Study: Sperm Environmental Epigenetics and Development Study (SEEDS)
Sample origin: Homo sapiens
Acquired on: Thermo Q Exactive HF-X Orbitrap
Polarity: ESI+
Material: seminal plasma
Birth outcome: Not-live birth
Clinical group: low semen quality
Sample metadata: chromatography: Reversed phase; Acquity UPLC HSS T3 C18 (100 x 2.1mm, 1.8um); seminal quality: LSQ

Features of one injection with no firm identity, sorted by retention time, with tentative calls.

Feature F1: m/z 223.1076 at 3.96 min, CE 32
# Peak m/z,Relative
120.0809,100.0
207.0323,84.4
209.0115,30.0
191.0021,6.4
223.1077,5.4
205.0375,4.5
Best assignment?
The ion is C11H15N2O3+. The spectrum may be mixed.

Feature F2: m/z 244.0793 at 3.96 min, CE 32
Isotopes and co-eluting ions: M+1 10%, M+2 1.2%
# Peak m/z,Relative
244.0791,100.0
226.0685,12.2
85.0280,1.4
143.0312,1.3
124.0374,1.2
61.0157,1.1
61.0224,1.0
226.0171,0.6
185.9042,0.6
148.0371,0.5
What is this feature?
Mass differences fit H2O to 226.0685. Fragment formulas: 226.0685 C8H13NNaO5+, 85.0280 C4H5O2+. Tentatively N-Acetyl-D-Mannosamine, CC(=O)NC(C=O)C(O)C(O)C(O)CO (C8H15NO6, [M+Na]+). Class: Organooxygen compounds. Confidence 0.68.
Structure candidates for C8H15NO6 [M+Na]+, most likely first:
N-Acetyl-D-Mannosamine, CC(=O)NC(C=O)C(O)C(O)C(O)CO (0.68)
N-acetylglucosamine, CC(=O)NC1C(O)OC(CO)C(O)C1O (0.07)
not listed (0.25)

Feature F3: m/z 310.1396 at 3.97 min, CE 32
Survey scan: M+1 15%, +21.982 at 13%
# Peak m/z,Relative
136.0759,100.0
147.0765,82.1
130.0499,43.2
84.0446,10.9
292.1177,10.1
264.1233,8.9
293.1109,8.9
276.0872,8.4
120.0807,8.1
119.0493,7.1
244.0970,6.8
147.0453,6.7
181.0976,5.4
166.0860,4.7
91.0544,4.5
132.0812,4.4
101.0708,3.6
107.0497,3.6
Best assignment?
Fragments: 147.0765 C5H11N2O3+, 136.0759 C8H10NO+, 130.0499 C5H8NO3+, 84.0446 C4H6NO+. [M+H]+ of C14H19N3O5; probably tyrosylglutamine, NC(=O)CCC(NC(=O)C(N)Cc1ccc(O)cc1)C(=O)O or a near isomer. Class: Carboxylic acids and derivatives. Confidence 0.76.
Structure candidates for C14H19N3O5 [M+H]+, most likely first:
tyrosylglutamine, NC(=O)CCC(NC(=O)C(N)Cc1ccc(O)cc1)C(=O)O (0.76)
not listed (0.24)

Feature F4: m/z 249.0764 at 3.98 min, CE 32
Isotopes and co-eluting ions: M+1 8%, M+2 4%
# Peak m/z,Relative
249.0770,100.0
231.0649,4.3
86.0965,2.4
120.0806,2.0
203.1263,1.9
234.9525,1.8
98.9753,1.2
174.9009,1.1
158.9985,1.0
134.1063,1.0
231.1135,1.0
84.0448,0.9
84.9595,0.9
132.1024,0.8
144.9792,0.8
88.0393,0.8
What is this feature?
Mass differences fit H2O to 231.0649. Small ions: 132.1024 C6H14NO2+, 88.0393 C3H6NO2+, 86.0965 C5H12N+, 84.0448 C4H6NO+. Commonly read as 86.0965 (leucine or isoleucine immonium), 84.0448 (glutamate or glutamine fragment), though other structures fit. No formula scored well. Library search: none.

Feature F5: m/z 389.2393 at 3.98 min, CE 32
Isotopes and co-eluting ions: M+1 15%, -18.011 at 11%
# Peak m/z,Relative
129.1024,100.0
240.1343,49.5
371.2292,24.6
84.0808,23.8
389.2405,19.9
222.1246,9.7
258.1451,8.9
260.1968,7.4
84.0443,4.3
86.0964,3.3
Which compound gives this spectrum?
Mass differences fit H2O to 371.2292. Fragment formulas: 371.2292 C17H31N4O5+, 240.1343 C11H18N3O3+, 129.1024 C6H13N2O+, 84.0808 C5H10N+. [M+H]+ of C17H32N4O6; a weak lead is Glu-Lys-Leu, CC(C)CC(NC(=O)C(CCCCN)NC(=O)C(N)CCC(=O)O)C(=O)O or something close to it. Class: Polypeptides. Confidence 0.51.
Structure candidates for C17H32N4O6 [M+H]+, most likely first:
Glu-Lys-Leu, CC(C)CC(NC(=O)C(CCCCN)NC(=O)C(N)CCC(=O)O)C(=O)O (0.09)
Glu-Lys-Ile, CCC(C)C(NC(=O)C(CCCCN)NC(=O)C(N)CCC(=O)O)C(=O)O (0.05)
not listed (0.86)

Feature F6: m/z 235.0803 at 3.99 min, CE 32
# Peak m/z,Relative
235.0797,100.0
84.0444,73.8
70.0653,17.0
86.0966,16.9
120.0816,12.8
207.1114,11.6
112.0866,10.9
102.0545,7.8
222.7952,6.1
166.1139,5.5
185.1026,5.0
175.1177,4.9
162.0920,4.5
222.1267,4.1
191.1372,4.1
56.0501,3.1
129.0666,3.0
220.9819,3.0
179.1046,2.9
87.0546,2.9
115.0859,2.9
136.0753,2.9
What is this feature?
Tentatively CN(C=O)c1c(N)n(C)c(=O)n(C)c1=O (C8H12N4O3, [M+Na]+). Class: Diazines. This ion alone may not settle the call. Confidence 0.67. The spectrum may be mixed.

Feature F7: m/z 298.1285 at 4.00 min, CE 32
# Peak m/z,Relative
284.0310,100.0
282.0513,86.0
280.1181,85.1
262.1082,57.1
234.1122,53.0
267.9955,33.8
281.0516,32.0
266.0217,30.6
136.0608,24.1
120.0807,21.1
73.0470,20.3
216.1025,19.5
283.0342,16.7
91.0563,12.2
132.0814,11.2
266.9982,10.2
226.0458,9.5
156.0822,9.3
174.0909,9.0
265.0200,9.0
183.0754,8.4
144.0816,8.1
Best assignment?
Mass differences fit H2O to 280.1181, 2 H2O to 262.1082, CH2O2 + H2O to 234.1122. Fragments: 280.1181 C14H18NO5+, 262.1082 C14H16NO4+, 234.1122 C13H16NO3+, 216.1025 C13H14NO2+, 136.0608 C4H10NO4+, 120.0807 C8H10N+. Tentative composition C14H20NO6+. Some main peaks are unassigned, so the spectrum may be mixed. The spectrum may be mixed.

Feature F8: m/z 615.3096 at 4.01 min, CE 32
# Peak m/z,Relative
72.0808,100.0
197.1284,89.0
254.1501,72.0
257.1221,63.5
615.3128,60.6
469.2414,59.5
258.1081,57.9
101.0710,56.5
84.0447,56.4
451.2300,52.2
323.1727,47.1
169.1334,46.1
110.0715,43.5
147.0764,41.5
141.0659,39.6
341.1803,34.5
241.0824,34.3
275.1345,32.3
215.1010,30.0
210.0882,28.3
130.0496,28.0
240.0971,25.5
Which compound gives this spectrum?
Small ions: 169.1334 C9H17N2O+, 147.0764 C5H11N2O3+, 141.0659 C6H9N2O2+, 130.0496 C5H8NO3+, 110.0715 C5H8N3+, 101.0710 C4H9N2O+, 84.0447 C4H6NO+, 72.0808 C4H10N+. Commonly read as 110.0715 (histidine immonium), 84.0447 (glutamate or glutamine fragment), though other structures fit. Ranked ion formulas (unconfirmed): C25H43N8O10+ (100% of fragment height). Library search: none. The spectrum may be mixed.

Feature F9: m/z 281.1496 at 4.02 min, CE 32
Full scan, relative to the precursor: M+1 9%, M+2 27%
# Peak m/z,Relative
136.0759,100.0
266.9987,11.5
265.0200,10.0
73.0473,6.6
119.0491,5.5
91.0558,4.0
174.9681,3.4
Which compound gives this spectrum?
[M+H]+ of C14H20N2O4; a weak lead is Tyrosyl-Valine, CC(C)C(NC(=O)C(N)Cc1ccc(O)cc1)C(=O)O or something close to it. Class: Carboxylic acids and derivatives. This scan alone may not settle the call. Confidence 0.57.

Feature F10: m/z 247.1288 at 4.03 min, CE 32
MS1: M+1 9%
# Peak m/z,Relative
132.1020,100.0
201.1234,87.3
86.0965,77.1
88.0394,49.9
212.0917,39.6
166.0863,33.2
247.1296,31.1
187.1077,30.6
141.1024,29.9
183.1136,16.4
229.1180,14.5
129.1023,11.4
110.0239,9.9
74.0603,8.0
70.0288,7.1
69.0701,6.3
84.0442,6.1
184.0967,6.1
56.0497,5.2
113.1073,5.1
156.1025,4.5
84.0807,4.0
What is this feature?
Mass differences fit H2O + NH3 to 212.0917, CH2O2 to 201.1234, C2H4O2 to 187.1077, CH2O2 + H2O to 183.1136. Peaks explained: 201.1234 C9H17N2O3+, 132.1020 C6H14NO2+, 88.0394 C3H6NO2+, 86.0965 C5H12N+. C10H19N2O5+; most likely C10H18N2O5 as [M+H]+. No structure assigned. Class: Carboxylic acids and derivatives. Confidence 0.96.
Structure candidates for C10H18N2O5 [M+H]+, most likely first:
aspartylleucine, CC(C)CC(NC(=O)C(N)CC(=O)O)C(=O)O (0.30)
Asp-Ile, CCC(C)C(NC(=O)C(N)CC(=O)O)C(=O)O (0.23)
not listed (0.47)

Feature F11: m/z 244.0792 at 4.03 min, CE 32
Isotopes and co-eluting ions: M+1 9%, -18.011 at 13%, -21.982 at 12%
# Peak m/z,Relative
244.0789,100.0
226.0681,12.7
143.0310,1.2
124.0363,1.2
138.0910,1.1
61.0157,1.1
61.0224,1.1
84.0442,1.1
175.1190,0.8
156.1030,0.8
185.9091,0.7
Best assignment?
Mass differences fit H2O to 226.0681. Peaks explained: 226.0681 C8H13NNaO5+, 143.0310 C4H8NaO4+, 124.0363 C4H7NNaO2+, 84.0442 C4H6NO+. Tentatively N-Acetyl-D-Mannosamine, CC(=O)NC(C=O)C(O)C(O)C(O)CO (C8H15NO6, [M+Na]+). Confidence 0.67.
Structure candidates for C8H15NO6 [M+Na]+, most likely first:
N-Acetyl-D-Mannosamine, CC(=O)NC(C=O)C(O)C(O)C(O)CO (0.67)
N-acetylglucosamine, CC(=O)NC1C(O)OC(CO)C(O)C1O (0.07)
not listed (0.26)

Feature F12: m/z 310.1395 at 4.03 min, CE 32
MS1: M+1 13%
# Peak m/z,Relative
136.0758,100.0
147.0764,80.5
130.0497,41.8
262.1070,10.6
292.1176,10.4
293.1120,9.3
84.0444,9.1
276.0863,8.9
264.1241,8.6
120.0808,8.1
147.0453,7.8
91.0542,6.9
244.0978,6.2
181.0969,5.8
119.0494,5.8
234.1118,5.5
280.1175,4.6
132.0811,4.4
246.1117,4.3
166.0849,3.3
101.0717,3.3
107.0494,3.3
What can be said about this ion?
Main product ions: 147.0764 C5H11N2O3+, 136.0758 C8H10NO+. [M+H]+ of C14H19N3O5; probably tyrosylglutamine, NC(=O)CCC(NC(=O)C(N)Cc1ccc(O)cc1)C(=O)O or a near isomer. Class: Carboxylic acids and derivatives. Confidence 0.75.
Structure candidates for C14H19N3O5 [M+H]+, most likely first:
tyrosylglutamine, NC(=O)CCC(NC(=O)C(N)Cc1ccc(O)cc1)C(=O)O (0.75)
not listed (0.25)

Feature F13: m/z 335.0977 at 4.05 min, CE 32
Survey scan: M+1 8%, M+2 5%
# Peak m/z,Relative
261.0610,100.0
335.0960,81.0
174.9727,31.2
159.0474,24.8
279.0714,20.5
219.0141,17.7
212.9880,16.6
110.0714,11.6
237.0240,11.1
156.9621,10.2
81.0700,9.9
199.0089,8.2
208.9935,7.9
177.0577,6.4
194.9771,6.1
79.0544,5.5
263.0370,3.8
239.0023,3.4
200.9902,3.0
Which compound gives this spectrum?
Ranked ion formulas (unconfirmed): C13H19O10+ (73% of fragment height). Under C13H19O10+: peaks explained: 261.0610 C10H13O8+, 174.9727 CH3O10+. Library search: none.

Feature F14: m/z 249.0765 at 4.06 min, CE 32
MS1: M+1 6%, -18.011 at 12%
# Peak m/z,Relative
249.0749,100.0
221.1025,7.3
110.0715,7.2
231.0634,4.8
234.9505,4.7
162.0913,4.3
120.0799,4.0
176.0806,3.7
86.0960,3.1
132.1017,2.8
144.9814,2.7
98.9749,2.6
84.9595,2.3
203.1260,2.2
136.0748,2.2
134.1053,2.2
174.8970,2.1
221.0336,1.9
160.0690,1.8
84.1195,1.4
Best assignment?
Small ions: 132.1017 C6H14NO2+, 110.0715 C5H8N3+. Commonly read as 110.0715 (histidine immonium), though other structures fit. No formula scored well. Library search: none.

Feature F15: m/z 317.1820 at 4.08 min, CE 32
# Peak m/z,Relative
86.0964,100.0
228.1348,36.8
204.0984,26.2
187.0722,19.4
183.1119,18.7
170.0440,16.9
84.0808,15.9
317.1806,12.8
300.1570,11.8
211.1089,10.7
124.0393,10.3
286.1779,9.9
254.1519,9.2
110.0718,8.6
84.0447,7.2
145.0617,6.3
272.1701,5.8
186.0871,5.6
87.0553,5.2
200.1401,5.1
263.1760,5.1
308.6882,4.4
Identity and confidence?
Fragments: 228.1348 C10H18N3O3+, 204.0984 C7H14N3O4+, 86.0964 C5H12N+. [M+H]+ of C13H24N4O5; a weak lead is Leu-Asn-Ala, CC(C)CC(N)C(=O)NC(CC(N)=O)C(=O)NC(C)C(=O)O or something close to it. Confidence 0.50.
Structure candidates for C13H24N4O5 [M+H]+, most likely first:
Leu-Asn-Ala, CC(C)CC(N)C(=O)NC(CC(N)=O)C(=O)NC(C)C(=O)O (0.20)
Ile-Asn-Ala, CCC(C)C(N)C(=O)NC(CC(N)=O)C(=O)NC(C)C(=O)O (0.13)
not listed (0.67)
